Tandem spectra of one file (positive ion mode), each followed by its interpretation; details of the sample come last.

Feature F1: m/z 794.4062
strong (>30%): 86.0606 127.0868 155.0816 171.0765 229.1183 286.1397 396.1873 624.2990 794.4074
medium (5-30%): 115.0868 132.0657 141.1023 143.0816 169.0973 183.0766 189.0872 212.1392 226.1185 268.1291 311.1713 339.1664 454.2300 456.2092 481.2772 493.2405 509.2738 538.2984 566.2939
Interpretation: Ion formula probably C35H56N9O12+. Estimated probability 0.51. RT 153 s.
Peak formulas, by exact mass: 86.0606 C4H8NO+; 115.0868 C5H11N2O+; 127.0868 C6H11N2O+; 132.0657 C5H10NO3+; 141.1023 C7H13N2O+; 143.0816 C6H11N2O2+; 155.0816 C7H11N2O2+; 169.0973 C8H13N2O2+; 171.0765 C7H11N2O3+; 183.0766 C8H11N2O3+; 189.0872 C7H13N2O4+; 212.1392 C10H18N3O2+; 226.1185 C10H16N3O3+; 229.1183 C10H17N2O4+; 268.1291 C12H18N3O4+; 286.1397 C12H20N3O5+; 794.4074 precursor

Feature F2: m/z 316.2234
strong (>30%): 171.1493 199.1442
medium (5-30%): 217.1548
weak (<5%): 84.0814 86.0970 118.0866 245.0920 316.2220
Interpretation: [M+H]+ of C15H29N3O4; a weak lead is CC(C)C(N)C(=O)NC(C(=O)NC(C(=O)O)C(C)C)C(C)C or something close to it. Estimated probability 0.51. RT 154 s.
Peak formulas, by exact mass: 118.0866 C5H12NO2+; 171.1493 C9H19N2O+; 199.1442 C10H19N2O2+; 217.1548 C10H21N2O3+ (loss of C5H9NO); 316.2220 precursor
Candidates for C15H29N3O4 [M+H]+, with the chance of each: CC(C)C(N)C(=O)NC(C(=O)NC(C(=O)O)C(C)C)C(C)C 44%; none of these 56%

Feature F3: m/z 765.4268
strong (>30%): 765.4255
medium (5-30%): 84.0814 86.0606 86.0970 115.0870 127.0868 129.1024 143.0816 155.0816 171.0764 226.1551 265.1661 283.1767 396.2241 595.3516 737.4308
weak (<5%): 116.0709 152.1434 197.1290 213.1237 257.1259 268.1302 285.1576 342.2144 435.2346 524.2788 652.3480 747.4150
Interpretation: Likely formula C34H56N10O10 ([M+H]+, ion C34H57N10O10+). Estimated probability 0.81. RT 155 s.
Peak formulas, by exact mass: 84.0814 C5H10N+; 86.0606 C4H8NO+; 86.0970 C5H12N+; 115.0870 C5H11N2O+; 116.0709 C5H10NO2+; 127.0868 C6H11N2O+; 129.1024 C6H13N2O+; 143.0816 C6H11N2O2+; 152.1434 C10H18N+; 155.0816 C7H11N2O2+; 171.0764 C7H11N2O3+; 197.1290 C10H17N2O2+; 213.1237 C10H17N2O3+; 226.1551 C11H20N3O2+; 285.1576 C13H17N8+; 524.2788 C18H38N9O9+; 652.3480 C33H46N7O7+; 737.4308 C33H57N10O9+ (loss of CO); 747.4150 C34H55N10O9+ (loss of H2O); 765.4255 precursor

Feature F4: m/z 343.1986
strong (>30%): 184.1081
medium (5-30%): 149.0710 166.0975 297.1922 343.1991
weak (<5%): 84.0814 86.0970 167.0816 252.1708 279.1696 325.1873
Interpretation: Ion formula probably C15H27N4O5+. This spectrum alone may not be enough to confirm it. Estimated probability 0.69. RT 156 s.
Peak formulas, by exact mass: 86.0970 C5H12N+; 149.0710 C8H9N2O+; 166.0975 C8H12N3O+; 184.1081 C8H14N3O2+; 297.1922 C14H25N4O3+ (loss of CH2O2); 343.1991 precursor

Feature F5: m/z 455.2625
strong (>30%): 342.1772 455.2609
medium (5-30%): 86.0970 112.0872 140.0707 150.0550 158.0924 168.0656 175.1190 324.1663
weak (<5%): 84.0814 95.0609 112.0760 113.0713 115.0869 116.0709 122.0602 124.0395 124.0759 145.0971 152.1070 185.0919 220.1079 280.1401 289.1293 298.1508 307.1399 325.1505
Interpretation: Fragments with one fitting formula: 158.0924 C6H12N3O2+, 140.0707 C7H10NO2+, 116.0709 C5H10NO2+, 113.0713 C5H9N2O+, 112.0760 C6H10NO+, 86.0970 C5H12N+. Tentative formulas, best first: C20H35N6O6+ (score 0.29, explains 100%). RT 156 s.

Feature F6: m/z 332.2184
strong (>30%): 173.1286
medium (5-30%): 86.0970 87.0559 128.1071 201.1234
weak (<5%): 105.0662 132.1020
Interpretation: [M+H]+ of C15H29N3O5; a weak lead is Ser-Ile-Leu, CCC(C)C(NC(=O)C(N)CO)C(=O)NC(CC(C)C)C(=O)O or something close to it. Estimated probability 0.51. RT 157 s.
Peak formulas, by exact mass: 86.0970 C5H12N+; 87.0559 C3H7N2O+; 128.1071 C7H14NO+; 132.1020 C6H14NO2+; 173.1286 C8H17N2O2+; 201.1234 C9H17N2O3+
Candidates for C15H29N3O5 [M+H]+, with the chance of each: Ser-Ile-Ile, CCC(C)C(NC(=O)C(NC(=O)C(N)CO)C(C)CC)C(=O)O 16%; Ser-Ile-Leu, CCC(C)C(NC(=O)C(N)CO)C(=O)NC(CC(C)C)C(=O)O 10%; Ser-Leu-Leu, CC(C)CC(NC(=O)C(CC(C)C)NC(=O)C(N)CO)C(=O)O 4%; Ser-Leu-Ile, CCC(C)C(NC(=O)C(CC(C)C)NC(=O)C(N)CO)C(=O)O 4%; none of these 66%

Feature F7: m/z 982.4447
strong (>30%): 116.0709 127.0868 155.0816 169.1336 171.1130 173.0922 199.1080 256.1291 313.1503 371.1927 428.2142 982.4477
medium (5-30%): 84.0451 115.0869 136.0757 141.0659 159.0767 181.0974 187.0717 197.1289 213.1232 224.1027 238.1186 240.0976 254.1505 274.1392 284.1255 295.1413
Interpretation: Fragments with one fitting formula: 173.0922 C7H13N2O3+, 171.1130 C8H15N2O2+, 159.0767 C6H11N2O3+, 155.0816 C7H11N2O2+, 141.0659 C6H9N2O2+, 136.0757 C8H10NO+, 127.0868 C6H11N2O+, 116.0709 C5H10NO2+, 115.0869 C5H11N2O+, 84.0451 C4H6NO+. Often a marker: 136.0757 (tyrosine immonium), 84.0451 (glutamate or glutamine fragment); isomers are possible. RT 158 s.

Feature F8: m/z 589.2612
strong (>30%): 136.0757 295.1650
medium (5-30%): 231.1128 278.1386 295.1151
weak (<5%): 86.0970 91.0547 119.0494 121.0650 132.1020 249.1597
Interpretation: Tentative formulas, best first: C26H41N2O13+ (score 0.33, explains 100%). RT 159 s.

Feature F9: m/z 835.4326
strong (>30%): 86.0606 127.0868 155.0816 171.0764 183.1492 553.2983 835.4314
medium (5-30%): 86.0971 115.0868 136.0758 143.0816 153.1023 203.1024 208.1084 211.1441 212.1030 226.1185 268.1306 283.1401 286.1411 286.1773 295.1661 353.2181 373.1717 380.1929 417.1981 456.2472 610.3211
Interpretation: Fragments with one fitting formula: 171.0764 C7H11N2O3+, 155.0816 C7H11N2O2+, 143.0816 C6H11N2O2+, 136.0758 C8H10NO+, 127.0868 C6H11N2O+, 115.0868 C5H11N2O+, 86.0971 C5H12N+, 86.0606 C4H8NO+. Often a marker: 136.0758 (tyrosine immonium), 86.0971 (leucine or isoleucine immonium); isomers are possible. RT 159 s.

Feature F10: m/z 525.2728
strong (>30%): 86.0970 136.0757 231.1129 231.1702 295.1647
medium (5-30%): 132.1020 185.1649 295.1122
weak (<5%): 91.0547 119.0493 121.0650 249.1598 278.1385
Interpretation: Fragments with one fitting formula: 132.1020 C6H14NO2+, 86.0970 C5H12N+. RT 159 s.

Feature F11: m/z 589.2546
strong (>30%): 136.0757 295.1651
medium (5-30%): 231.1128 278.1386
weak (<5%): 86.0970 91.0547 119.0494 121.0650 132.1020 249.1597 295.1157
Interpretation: Fragments with one fitting formula: 136.0757 C8H10NO+. Often a marker: 136.0757 (tyrosine immonium); isomers are possible. Tentative formulas, best first: C33H37N2O8+ (score 0.13, explains 94%). RT 159 s.

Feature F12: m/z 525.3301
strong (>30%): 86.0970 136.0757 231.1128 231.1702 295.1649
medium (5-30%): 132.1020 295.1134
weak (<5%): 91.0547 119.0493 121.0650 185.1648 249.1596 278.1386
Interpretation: Fragments with one fitting formula: 132.1020 C6H14NO2+, 86.0970 C5H12N+. Often a marker: 86.0970 (leucine or isoleucine immonium); isomers are possible. Tentative formulas, best first: C26H45N4O7+ (score 0.08, explains 94%). RT 160 s.

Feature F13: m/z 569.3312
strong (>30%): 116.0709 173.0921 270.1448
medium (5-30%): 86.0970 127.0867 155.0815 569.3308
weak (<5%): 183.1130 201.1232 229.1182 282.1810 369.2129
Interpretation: Ion formula probably C26H45N6O8+. Class: Polypeptides. Estimated probability 0.86. RT 160 s.
Peak formulas, by exact mass: 86.0970 C5H12N+; 116.0709 C5H10NO2+; 127.0867 C6H11N2O+; 155.0815 C7H11N2O2+; 173.0921 C7H13N2O3+; 270.1448 C12H20N3O4+; 569.3308 precursor

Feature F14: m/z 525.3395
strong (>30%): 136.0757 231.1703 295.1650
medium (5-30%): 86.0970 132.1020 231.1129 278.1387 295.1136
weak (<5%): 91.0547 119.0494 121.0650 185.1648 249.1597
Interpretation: Fragments with one fitting formula: 136.0757 C8H10NO+, 132.1020 C6H14NO2+, 86.0970 C5H12N+. Often a marker: 136.0757 (tyrosine immonium), 86.0970 (leucine or isoleucine immonium); isomers are possible. RT 161 s.

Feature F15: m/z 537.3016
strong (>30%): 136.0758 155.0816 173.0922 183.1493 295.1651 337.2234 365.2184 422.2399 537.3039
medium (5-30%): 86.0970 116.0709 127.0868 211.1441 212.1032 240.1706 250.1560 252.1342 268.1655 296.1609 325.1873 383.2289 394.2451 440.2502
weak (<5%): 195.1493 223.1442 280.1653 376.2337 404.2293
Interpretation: [M+H]+ of C25H40N6O7; a weak lead is CCC(C)C(NC(=O)C1CCCN1C(=O)CNC(=O)C1CCCN1)C(=O)NCC(=O)N1CCCC1C(=O)O or something close to it. Estimated probability 0.52. RT 162 s.
Peak formulas, by exact mass: 86.0970 C5H12N+; 116.0709 C5H10NO2+; 127.0868 C6H11N2O+; 136.0758 C8H10NO+; 155.0816 C7H11N2O2+; 173.0922 C7H13N2O3+; 183.1493 C10H19N2O+; 195.1493 C11H19N2O+; 211.1441 C11H19N2O2+; 212.1032 C9H14N3O3+; 240.1706 C12H22N3O2+; 250.1560 C13H20N3O2+; 252.1342 C12H18N3O3+; 268.1655 C13H22N3O3+; 280.1653 C14H22N3O3+; 295.1651 C15H23N2O4+; 296.1609 C14H22N3O4+; 325.1873 C15H25N4O4+; 365.2184 C18H29N4O4+; 383.2289 C18H31N4O5+; 394.2451 C19H32N5O4+; 404.2293 C20H30N5O4+; 422.2399 C20H32N5O5+; 440.2502 C20H34N5O6+ (loss of C5H7NO); 537.3039 precursor
Candidates for C25H40N6O7 [M+H]+, with the chance of each: CCC(C)C(NC(=O)C1CCCN1C(=O)CNC(=O)C1CCCN1)C(=O)NCC(=O)N1CCCC1C(=O)O 29%; CC(C)CC(NC(=O)C1CCCN1C(=O)CNC(=O)C1CCCN1)C(=O)NCC(=O)N1CCCC1C(=O)O (in silico) 7%; none of these 64%

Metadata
Organism or sample type: Alteromonas
Instrument: Q Exactive
Run details: extract: PPL SPE, not acidified; genotype: wild type; medium: iron-supplemented medium; method: native ESI with post-column iron addition
Title: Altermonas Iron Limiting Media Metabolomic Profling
